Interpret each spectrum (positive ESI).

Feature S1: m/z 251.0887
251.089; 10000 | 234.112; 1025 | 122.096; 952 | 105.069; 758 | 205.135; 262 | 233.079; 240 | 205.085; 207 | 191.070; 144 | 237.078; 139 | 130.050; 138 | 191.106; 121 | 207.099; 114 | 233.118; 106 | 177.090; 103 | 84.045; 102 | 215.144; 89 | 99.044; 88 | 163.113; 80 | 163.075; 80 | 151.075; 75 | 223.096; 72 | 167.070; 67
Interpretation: The ion is C11H16NaO5+. This scan alone may not settle the call. RT 2.9 min.

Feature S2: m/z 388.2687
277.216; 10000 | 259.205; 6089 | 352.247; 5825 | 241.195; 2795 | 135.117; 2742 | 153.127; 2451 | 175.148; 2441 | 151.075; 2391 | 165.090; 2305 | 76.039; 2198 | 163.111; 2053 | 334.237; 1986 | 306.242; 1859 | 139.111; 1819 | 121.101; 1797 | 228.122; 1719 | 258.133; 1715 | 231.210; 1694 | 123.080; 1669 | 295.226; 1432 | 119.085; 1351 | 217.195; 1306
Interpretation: Tentatively the lipid FA 18:1;O3 amide of glycine (C20H37NO6, [M+H]+). (p = 0.76). RT 6.9 min.
Assigned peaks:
- 76.039 = C2H6NO2+
- 119.085 = C9H11+
- 121.101 = C9H13+
- 123.080 = C8H11O+
- 135.117 = C10H15+
- 139.111 = C9H15O+
- 151.075 = C9H11O2+
- 153.127 = C10H17O+
- 163.111 = C11H15O+
- 165.090 = C10H13O2+
- 175.148 = C13H19+
- 228.122 = C11H18NO4+
- 231.210 = C17H27+
- 241.195 = C18H25+
- 258.133 = C12H20NO5+
- 259.205 = C18H27O+
- 277.216 = C18H29O2+
- 295.226 = C18H31O3+ (C2H7NO3 lost)
- 306.242 = C19H32NO2+ (CH6O4 lost)
- 334.237 = C20H32NO3+ (3 H2O lost)
- 352.247 = C20H34NO4+ (2 H2O lost)

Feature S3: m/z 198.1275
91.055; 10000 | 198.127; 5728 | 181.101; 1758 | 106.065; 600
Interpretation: The ion is C14H16N+. This scan alone may not settle the call. RT 3.9 min.

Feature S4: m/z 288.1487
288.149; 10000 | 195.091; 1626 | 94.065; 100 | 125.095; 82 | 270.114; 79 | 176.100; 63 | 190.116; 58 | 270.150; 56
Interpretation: [M+H]+ of C19H17N3; best candidate, uncertain: Triphenylguanidine, c1ccc(N=C(Nc2ccccc2)Nc2ccccc2)cc1. (p = 0.64). RT 5.5 min.
Chance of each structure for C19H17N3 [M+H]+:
- Triphenylguanidine, c1ccc(N=C(Nc2ccccc2)Nc2ccccc2)cc1: 64%
- something else: 36%
Assigned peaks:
- 94.065 = C6H8N+
- 195.091 = C13H11N2+ (C6H7N lost)
- 288.149 = C19H18N3+ (precursor)

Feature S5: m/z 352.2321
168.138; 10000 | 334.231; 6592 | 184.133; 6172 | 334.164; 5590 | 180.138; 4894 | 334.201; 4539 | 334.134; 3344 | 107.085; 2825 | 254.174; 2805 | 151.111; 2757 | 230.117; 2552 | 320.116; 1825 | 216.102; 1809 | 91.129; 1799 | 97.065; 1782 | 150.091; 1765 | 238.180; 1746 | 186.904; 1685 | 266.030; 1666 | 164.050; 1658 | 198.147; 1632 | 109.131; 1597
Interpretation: The ion is C16H34NO7+. This scan alone may not settle the call. RT 4.4 min.

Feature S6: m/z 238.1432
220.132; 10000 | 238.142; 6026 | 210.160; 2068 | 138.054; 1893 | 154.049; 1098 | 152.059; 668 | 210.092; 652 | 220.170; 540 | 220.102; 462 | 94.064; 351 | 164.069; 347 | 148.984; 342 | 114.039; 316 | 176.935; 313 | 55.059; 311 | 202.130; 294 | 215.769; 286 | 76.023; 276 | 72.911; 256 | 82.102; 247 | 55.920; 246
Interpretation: Tentative composition C13H20NO3+. (p = 0.89). RT 5.4 min.
Assigned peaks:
- 138.054 = C7H8NO2+
- 154.049 = C7H8NO3+ (C6H12 lost)
- 220.132 = C13H18NO2+ (H2O lost)
- 238.142 = C13H20NO3+ (precursor)

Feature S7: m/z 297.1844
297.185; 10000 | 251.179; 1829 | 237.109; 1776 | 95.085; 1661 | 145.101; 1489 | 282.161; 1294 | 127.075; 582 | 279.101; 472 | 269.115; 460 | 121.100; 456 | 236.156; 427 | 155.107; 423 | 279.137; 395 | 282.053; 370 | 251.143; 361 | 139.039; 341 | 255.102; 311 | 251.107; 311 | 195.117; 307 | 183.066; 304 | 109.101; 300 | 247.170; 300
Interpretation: The ion is C20H25O2+. This scan alone may not settle the call. (p = 0.97). RT 7.0 min.
Assigned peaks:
- 95.085 = C7H11+
- 109.101 = C8H13+
- 121.100 = C9H13+
- 127.075 = C7H11O2+
- 145.101 = C11H13+
- 155.107 = C9H15O2+
- 195.117 = C15H15+
- 251.143 = C18H19O+ (C2H6O lost)
- 251.179 = C19H23+ (CH2O2 lost)
- 282.161 = C19H22O2+•
- 297.185 = C20H25O2+ (precursor)

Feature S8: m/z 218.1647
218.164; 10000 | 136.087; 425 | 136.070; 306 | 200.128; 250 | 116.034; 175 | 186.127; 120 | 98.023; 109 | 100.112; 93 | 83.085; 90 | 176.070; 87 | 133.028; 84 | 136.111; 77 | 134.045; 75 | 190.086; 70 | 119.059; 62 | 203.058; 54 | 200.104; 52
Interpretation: Tentative composition C13H20N3+. RT 4.5 min.

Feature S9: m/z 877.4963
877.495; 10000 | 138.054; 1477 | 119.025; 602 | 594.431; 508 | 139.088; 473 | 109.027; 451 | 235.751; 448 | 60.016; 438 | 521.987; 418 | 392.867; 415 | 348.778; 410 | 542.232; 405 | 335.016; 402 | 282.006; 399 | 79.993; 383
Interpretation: Tentative composition C38H78NaO20+. This ion alone may not settle the call. RT 4.8 min.

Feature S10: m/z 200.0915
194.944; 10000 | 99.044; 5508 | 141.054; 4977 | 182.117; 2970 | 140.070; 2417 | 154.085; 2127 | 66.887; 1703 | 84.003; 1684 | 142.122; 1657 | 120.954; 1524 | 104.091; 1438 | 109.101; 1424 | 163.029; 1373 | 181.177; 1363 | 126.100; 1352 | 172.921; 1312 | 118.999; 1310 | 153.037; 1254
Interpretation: Tentative composition C9H14NO4+. RT 2.1 min.

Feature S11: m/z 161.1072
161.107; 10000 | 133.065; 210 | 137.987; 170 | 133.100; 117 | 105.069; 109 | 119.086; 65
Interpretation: Tentative composition C10H13N2+. This scan alone may not settle the call. RT 2.4 min.

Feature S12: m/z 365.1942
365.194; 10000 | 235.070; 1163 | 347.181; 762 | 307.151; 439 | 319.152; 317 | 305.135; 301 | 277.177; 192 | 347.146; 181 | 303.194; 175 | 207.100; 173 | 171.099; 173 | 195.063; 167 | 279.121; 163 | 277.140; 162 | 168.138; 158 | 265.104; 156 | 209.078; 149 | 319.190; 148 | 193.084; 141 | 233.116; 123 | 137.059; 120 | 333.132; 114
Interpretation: Tentative composition C20H29O6+. This ion alone may not settle the call. RT 5.9 min.

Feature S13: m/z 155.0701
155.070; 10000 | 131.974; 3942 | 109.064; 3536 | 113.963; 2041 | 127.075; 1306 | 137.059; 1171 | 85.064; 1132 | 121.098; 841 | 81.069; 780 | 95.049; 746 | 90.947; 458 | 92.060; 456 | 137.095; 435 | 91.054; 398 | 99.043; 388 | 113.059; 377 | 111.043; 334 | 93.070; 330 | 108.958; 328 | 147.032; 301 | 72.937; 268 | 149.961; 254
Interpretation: The ion is C8H11O3+. (p = 0.99). RT 2.3 min.
Assigned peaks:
- 81.069 = C6H9+ (C2H2O3 lost)
- 85.064 = C5H9O+ (C3H2O2 lost)
- 91.054 = C7H7+ (CH2O2 + H2O lost)
- 93.070 = C7H9+ (CH2O3 lost)
- 95.049 = C6H7O+ (C2H4O2 lost)
- 99.043 = C5H7O2+ (C3H4O lost)
- 109.064 = C7H9O+ (CH2O2 lost)
- 111.043 = C6H7O2+ (C2H4O lost)
- 113.059 = C6H9O2+ (C2H2O lost)
- 127.075 = C7H11O2+ (CO lost)
- 137.059 = C8H9O2+ (H2O lost)
- 155.070 = C8H11O3+ (precursor)

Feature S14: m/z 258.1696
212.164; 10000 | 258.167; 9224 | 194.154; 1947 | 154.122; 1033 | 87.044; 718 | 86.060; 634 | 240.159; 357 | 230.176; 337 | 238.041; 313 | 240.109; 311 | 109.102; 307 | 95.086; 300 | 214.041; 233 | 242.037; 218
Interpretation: Neutral losses: CH2O2 to 212.164, CH2O2 + H2O to 194.154. Ranked ion formulas (unconfirmed): C13H24NO4+ (59% of fragment height). If right, neutral C13H23NO4, [M+H]+. If C13H24NO4+: assigned ions: 212.164 C12H22NO2+, 194.154 C12H20NO+, 154.122 C9H16NO+, 87.044 C4H7O2+, 86.060 C4H8NO+. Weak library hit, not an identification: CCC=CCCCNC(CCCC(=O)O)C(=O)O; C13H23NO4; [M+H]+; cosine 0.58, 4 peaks. RT 5.7 min.

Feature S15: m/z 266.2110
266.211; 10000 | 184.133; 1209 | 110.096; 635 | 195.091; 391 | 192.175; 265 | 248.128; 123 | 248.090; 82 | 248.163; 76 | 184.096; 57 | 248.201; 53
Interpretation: C16H28NO2+; most likely C16H27NO2 as [M+H]+. No structure assigned. (p = 0.71). RT 3.5 min.
Assigned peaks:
- 110.096 = C7H12N+
- 184.133 = C10H18NO2+ (C6H10 lost)
- 192.175 = C13H22N+ (C3H6O2 lost)
- 266.211 = C16H28NO2+ (precursor)

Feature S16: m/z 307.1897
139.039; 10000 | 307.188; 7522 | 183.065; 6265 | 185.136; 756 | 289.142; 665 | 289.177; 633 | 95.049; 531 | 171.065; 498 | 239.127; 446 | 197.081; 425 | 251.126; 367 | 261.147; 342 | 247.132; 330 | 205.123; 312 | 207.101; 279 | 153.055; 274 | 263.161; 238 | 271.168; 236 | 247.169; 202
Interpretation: C18H27O4+; most likely C18H26O4 as [M+H]+. No structure assigned. (p = 0.76). RT 5.8 min.
Chance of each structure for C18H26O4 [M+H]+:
- CC(C)=CCCC(C)=CCc1c(O)cc(CC(C)O)oc1=O: 26%
- something else: 74%
Assigned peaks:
- 95.049 = C6H7O+
- 139.039 = C7H7O3+
- 171.065 = C8H11O4+
- 183.065 = C9H11O4+
- 197.081 = C10H13O4+
- 239.127 = C13H19O4+ (C5H8 lost)
- 307.188 = C18H27O4+ (precursor)

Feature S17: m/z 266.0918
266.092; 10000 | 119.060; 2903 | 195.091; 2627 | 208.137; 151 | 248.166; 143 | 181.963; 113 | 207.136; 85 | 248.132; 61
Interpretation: C15H12N3O2+; most likely C15H11N3O2 as [M+H]+. No structure assigned. (p = 0.85). RT 6.5 min.
Assigned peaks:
- 119.060 = C7H7N2+
- 195.091 = C13H11N2+ (C2HNO2 lost)
- 266.092 = C15H12N3O2+ (precursor)

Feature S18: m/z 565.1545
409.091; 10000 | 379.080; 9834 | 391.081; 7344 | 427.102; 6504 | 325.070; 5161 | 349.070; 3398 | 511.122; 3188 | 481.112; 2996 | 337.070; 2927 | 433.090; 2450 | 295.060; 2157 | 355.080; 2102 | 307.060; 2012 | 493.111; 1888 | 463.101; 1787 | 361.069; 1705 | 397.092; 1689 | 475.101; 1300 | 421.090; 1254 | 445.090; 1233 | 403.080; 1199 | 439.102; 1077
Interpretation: The ion is C26H29O14+. (p = 1.00). RT 3.5 min.
Assigned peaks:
- 295.060 = C17H11O5+
- 307.060 = C18H11O5+
- 325.070 = C18H13O6+
- 337.070 = C19H13O6+
- 355.080 = C19H15O7+
- 397.092 = C21H17O8+
- 403.080 = C23H15O7+
- 421.090 = C23H17O8+
- 427.102 = C22H19O9+
- 433.090 = C24H17O8+
- 439.102 = C23H19O9+
- 445.090 = C25H17O8+
- 463.101 = C25H19O9+
- 475.101 = C26H19O9+ (H10O5 lost)
- 481.112 = C25H21O10+ (CH8O4 lost)
- 493.111 = C26H21O10+ (H8O4 lost)
- 511.122 = C26H23O11+ (3 H2O lost)

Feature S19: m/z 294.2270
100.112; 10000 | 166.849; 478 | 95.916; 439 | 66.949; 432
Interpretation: Tentative composition C14H32NO5+. (p = 0.88). RT 1.2 min.
Assigned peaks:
- 100.112 = C6H14N+

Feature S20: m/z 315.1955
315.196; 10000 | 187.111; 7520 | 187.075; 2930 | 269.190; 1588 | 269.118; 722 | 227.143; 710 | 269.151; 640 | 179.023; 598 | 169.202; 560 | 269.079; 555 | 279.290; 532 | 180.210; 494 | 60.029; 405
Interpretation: [M+H]+ of C20H26O3; best candidate, uncertain: CC(C)c1ccc2c(c1)C(=O)CC1C(C)(C(=O)O)CCCC21C. (p = 0.56). RT 0.4 min.
Chance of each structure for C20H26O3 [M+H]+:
- CC(C)c1ccc2c(c1)C(=O)CC1C(C)(C(=O)O)CCCC21C: 56%
- CC(C)c1ccc2c(c1)C(=O)CC1C(C)(OC=O)CCCC21C: 9%
- CC(C)c1cc2c(cc1O)C1(C)CCCC3(C)C(=O)OC(C2)C31: 5%
- CC(C)c1ccc2c(c1)C(=O)CC1(C)C(C(=O)O)CCCC21C: 4%
- something else: 26%
Assigned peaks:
- 187.075 = C12H11O2+
- 187.111 = C13H15O+
- 227.143 = C16H19O+ (C4H8O2 lost)
- 269.190 = C19H25O+ (CH2O2 lost)
- 315.196 = C20H27O3+ (precursor)

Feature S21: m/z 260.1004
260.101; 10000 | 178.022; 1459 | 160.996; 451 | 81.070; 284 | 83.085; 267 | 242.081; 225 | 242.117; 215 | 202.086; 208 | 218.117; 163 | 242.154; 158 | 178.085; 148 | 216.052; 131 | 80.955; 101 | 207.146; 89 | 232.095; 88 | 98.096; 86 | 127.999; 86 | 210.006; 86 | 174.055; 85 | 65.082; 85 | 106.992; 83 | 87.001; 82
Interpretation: Small ions: 98.096 C6H12N+, 83.085 C6H11+, 81.070 C6H9+. No confident formula. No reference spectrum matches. RT 4.5 min.

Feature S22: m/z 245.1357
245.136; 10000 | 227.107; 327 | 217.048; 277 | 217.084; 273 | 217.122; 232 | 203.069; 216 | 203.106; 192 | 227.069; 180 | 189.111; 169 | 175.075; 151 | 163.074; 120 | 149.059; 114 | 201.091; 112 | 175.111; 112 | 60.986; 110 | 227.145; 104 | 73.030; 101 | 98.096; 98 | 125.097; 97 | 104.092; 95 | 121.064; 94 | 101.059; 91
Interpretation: The ion is C10H22NaO5+. This ion alone may not settle the call. RT 3.3 min.

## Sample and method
Source given for the study: environmental samples
Instrument: LTQ Orbitrap Elite
Material: sea spray aerosol on filter
Data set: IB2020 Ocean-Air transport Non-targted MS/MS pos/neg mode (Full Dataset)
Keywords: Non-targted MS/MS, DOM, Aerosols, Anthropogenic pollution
